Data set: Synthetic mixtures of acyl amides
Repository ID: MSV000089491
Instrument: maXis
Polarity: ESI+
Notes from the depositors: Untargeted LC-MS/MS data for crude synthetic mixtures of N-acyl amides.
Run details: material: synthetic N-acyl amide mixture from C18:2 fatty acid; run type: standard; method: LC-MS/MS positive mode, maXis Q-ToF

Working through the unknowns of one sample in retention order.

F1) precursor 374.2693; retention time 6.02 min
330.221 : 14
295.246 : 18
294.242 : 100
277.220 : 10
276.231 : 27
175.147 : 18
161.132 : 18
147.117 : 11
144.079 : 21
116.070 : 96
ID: Ion formula probably C23H36NO3+.
Fragment ions: m/z 116.070 C5H10NO2+; m/z 147.117 C11H15+; m/z 161.132 C12H17+; m/z 276.231 C18H30NO+ (loss of C5H6O2); m/z 294.242 C18H32NO2+ (loss of C5H4O)

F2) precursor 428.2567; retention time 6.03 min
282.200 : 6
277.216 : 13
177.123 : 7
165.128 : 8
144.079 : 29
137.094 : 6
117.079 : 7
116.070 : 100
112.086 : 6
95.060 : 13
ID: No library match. No confident formula. Low-mass fragments fit 116.070 C5H10NO2+, 95.060 C5H7N2+.

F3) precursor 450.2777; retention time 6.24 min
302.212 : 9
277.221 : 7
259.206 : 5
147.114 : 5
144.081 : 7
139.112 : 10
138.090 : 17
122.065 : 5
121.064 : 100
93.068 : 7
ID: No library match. No confident formula. Low-mass fragments fit 144.081 C10H10N+, 121.064 C8H9O+.
